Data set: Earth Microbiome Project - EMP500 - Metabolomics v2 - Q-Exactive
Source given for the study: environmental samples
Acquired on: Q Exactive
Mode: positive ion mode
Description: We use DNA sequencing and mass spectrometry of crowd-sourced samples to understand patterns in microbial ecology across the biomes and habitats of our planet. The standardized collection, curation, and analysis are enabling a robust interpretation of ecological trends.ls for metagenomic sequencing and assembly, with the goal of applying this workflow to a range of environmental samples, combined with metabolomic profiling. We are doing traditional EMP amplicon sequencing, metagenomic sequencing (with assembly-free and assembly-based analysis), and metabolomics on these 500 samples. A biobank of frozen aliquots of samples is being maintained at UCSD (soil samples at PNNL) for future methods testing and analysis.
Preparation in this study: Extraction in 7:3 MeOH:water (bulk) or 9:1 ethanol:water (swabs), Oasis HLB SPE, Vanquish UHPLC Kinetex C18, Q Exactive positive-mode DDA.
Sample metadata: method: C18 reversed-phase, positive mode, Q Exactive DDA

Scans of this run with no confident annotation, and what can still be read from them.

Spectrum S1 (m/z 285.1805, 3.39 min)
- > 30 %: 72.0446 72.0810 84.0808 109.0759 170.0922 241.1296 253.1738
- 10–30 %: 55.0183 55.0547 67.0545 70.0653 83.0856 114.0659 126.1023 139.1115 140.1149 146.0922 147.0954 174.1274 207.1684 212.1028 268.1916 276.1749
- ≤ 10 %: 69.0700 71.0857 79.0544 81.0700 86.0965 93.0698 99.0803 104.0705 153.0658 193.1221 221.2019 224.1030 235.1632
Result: Tentative composition C14H25N2O4+. This ion alone may not settle the call. Confidence 0.60.
Peaks:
- m/z 55.0183 C3H3O+
- m/z 55.0547 C4H7+
- m/z 67.0545 C5H7+
- m/z 69.0700 C5H9+
- m/z 70.0653 C4H8N+
- m/z 71.0857 C5H11+
- m/z 72.0446 C3H6NO+
- m/z 72.0810 C4H10N+
- m/z 79.0544 C6H7+
- m/z 81.0700 C6H9+
- m/z 83.0856 C6H11+
- m/z 84.0808 C5H10N+
- m/z 86.0965 C5H12N+
- m/z 93.0698 C7H9+
- m/z 99.0803 C6H11O+
- m/z 104.0705 C4H10NO2+
- m/z 109.0759 C6H9N2+
- m/z 139.1115 C9H15O+
- m/z 153.0658 C7H9N2O2+
- m/z 174.1274 C12H16N+
- m/z 193.1221 C12H17O2+

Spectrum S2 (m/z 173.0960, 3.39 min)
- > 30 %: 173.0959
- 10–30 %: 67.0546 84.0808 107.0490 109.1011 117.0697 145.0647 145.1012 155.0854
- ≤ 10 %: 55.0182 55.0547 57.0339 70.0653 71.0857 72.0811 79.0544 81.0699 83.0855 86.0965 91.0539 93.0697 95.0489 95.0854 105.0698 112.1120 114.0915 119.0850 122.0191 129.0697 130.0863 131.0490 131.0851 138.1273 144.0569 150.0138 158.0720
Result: Losses from the precursor: H2O to 155.0854, CO to 145.1012, C2H4 to 145.0647, C3H6 to 131.0490. Small ions: 155.0854 C12H11+, 145.1012 C11H13+, 138.1273 C9H16N+, 131.0851 C10H11+, 129.0697 C10H9+, 119.0850 C9H11+, 117.0697 C9H9+, 112.1120 C7H14N+, 109.1011 C8H13+, 107.0490 C7H7O+, 105.0698 C8H9+, 95.0854 C7H11+, 95.0489 C6H7O+, 93.0697 C7H9+, 91.0539 C7H7+, 81.0699 C6H9+, 79.0544 C6H7+, 67.0546 C5H7+, 57.0339 C3H5O+, 55.0547 C4H7+, 55.0182 C3H3O+. Often a marker: 91.0539 (benzyl or tropylium); isomers are possible. Formula: undetermined. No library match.

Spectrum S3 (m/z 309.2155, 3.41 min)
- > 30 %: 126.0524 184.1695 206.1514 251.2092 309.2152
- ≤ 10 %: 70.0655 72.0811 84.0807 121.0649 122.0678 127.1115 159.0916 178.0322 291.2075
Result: [M+Na]+ of C15H30N2O3; best candidate, uncertain: carboxymethyl-dimethyl-[3-(octanoylamino)propyl]azanium, CCCCCCCC(=O)NCCC[N+](C)(C)CC(=O)[O-]. Class: Carboxylic acids and derivatives. Confidence 0.69.
Peaks:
- m/z 70.0655 C4H8N+
- m/z 72.0811 C4H10N+
- m/z 84.0807 C5H10N+
- m/z 121.0649 C8H9O+
- m/z 126.0524 C4H9NNaO2+
- m/z 127.1115 C8H15O+
- m/z 184.1695 C11H22NO+
- m/z 206.1514 C11H21NNaO+
- m/z 251.2092 C13H28N2NaO+
- m/z 309.2152 C15H30N2NaO3+ (precursor)
Possible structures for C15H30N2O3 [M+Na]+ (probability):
- carboxymethyl-dimethyl-[3-(octanoylamino)propyl]azanium, CCCCCCCC(=O)NCCC[N+](C)(C)CC(=O)[O-]: 69%
- none of these: 31%

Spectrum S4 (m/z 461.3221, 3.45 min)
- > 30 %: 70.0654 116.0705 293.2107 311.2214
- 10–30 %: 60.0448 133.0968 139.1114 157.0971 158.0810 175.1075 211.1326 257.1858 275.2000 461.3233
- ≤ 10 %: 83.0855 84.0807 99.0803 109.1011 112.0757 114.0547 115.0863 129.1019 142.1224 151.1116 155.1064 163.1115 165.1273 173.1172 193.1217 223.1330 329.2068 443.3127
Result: Composition C23H45N2O7+; not identified further. This ion alone may not settle the call. Confidence 0.95.
Peaks:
- m/z 60.0448 C2H6NO+
- m/z 70.0654 C4H8N+
- m/z 83.0855 C6H11+
- m/z 84.0807 C5H10N+
- m/z 99.0803 C6H11O+
- m/z 109.1011 C8H13+
- m/z 112.0757 C6H10NO+
- m/z 114.0547 C5H8NO2+
- m/z 115.0863 C5H11N2O+
- m/z 116.0705 C5H10NO2+
- m/z 129.1019 C6H13N2O+
- m/z 133.0968 C5H13N2O2+
- m/z 139.1114 C9H15O+
- m/z 142.1224 C8H16NO+
- m/z 151.1116 C10H15O+
- m/z 155.1064 C9H15O2+
- m/z 157.0971 C7H13N2O2+
- m/z 158.0810 C7H12NO3+
- m/z 163.1115 C11H15O+
- m/z 165.1273 C11H17O+
- m/z 173.1172 C9H17O3+
- m/z 175.1075 C7H15N2O3+
- m/z 193.1217 C12H17O2+
- m/z 211.1326 C12H19O3+
- m/z 223.1330 C13H19O3+
- m/z 257.1858 C13H25N2O3+
- m/z 311.2214 C18H31O4+
- m/z 329.2068 C16H29N2O5+
- m/z 443.3127 C23H43N2O6+
- m/z 461.3233 C23H45N2O7+ (precursor)

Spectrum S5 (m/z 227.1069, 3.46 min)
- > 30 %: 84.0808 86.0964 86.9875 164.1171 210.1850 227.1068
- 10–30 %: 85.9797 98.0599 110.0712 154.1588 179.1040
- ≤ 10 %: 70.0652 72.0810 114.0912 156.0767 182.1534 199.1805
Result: Losses from the precursor: CH4S to 179.1040. Small ions: 110.0712 C5H8N3+, 86.0964 C5H12N+, 84.0808 C5H10N+, 72.0810 C4H10N+. Often a marker: 86.0964 (leucine or isoleucine immonium), 84.0808 (lysine or pipecolate immonium); isomers are possible. Formula: undetermined. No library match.

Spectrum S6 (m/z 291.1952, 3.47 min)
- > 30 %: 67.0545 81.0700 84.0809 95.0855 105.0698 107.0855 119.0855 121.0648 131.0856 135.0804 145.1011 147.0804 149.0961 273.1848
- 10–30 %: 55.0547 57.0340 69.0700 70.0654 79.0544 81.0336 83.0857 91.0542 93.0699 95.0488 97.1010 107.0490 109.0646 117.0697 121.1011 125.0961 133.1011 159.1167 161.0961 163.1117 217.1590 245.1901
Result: Losses from the precursor: H2O to 273.1848, CH2O2 to 245.1901. Small ions: 163.1117 C11H15O+, 159.1167 C12H15+, 149.0961 C10H13O+, 145.1011 C11H13+, 135.0804 C9H11O+, 133.1011 C10H13+, 131.0856 C10H11+, 125.0961 C8H13O+, 121.0648 C8H9O+, 119.0855 C9H11+, 117.0697 C9H9+, 109.0646 C7H9O+, 107.0855 C8H11+, 107.0490 C7H7O+, 105.0698 C8H9+, 97.1010 C7H13+, 95.0855 C7H11+, 95.0488 C6H7O+, 93.0699 C7H9+, 91.0542 C7H7+, 84.0809 C5H10N+, 83.0857 C6H11+, 81.0700 C6H9+, 81.0336 C5H5O+, 79.0544 C6H7+, 70.0654 C4H8N+, 69.0700 C5H9+, 67.0545 C5H7+, 57.0340 C3H5O+. Often a marker: 91.0542 (benzyl or tropylium), 84.0809 (lysine or pipecolate immonium), 70.0654 (proline immonium); isomers are possible. Formula: undetermined. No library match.

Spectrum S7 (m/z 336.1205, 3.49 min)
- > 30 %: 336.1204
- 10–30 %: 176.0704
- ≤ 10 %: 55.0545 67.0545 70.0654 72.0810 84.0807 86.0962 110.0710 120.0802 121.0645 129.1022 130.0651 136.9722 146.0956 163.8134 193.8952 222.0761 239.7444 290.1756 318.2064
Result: Tentative composition C18H19NNaO4+. This ion alone may not settle the call. Confidence 0.78.
Peaks:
- m/z 55.0545 C4H7+
- m/z 67.0545 C5H7+
- m/z 70.0654 C4H8N+
- m/z 72.0810 C4H10N+
- m/z 84.0807 C5H10N+
- m/z 86.0962 C5H12N+
- m/z 120.0802 C8H10N+
- m/z 121.0645 C8H9O+
- m/z 130.0651 C9H8N+
- m/z 146.0956 C10H12N+
- m/z 176.0704 C10H10NO2+
- m/z 222.0761 C11H12NO4+
- m/z 336.1204 C18H19NNaO4+ (precursor)

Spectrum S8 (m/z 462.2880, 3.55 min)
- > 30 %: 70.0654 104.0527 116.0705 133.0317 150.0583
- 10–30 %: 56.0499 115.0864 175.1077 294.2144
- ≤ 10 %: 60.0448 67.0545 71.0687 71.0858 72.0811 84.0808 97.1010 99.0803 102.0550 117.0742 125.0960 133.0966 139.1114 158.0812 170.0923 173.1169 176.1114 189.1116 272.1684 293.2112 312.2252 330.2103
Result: Tentative composition C23H44NO6S+. Confidence 0.57.
Peaks:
- m/z 56.0499 C3H6N+
- m/z 60.0448 C2H6NO+
- m/z 67.0545 C5H7+
- m/z 70.0654 C4H8N+
- m/z 71.0858 C5H11+
- m/z 72.0811 C4H10N+
- m/z 84.0808 C5H10N+
- m/z 97.1010 C7H13+
- m/z 99.0803 C6H11O+
- m/z 102.0550 C4H8NO2+
- m/z 104.0527 C4H10NS+
- m/z 116.0705 C5H10NO2+
- m/z 125.0960 C8H13O+
- m/z 133.0317 C5H9O2S+
- m/z 139.1114 C9H15O+
- m/z 150.0583 C5H12NO2S+
- m/z 158.0812 C7H12NO3+
- m/z 173.1169 C9H17O3+
- m/z 189.1116 C9H17O4+
- m/z 272.1684 C14H26NO2S+
- m/z 293.2112 C18H29O3+
- m/z 330.2103 C17H32NO3S+
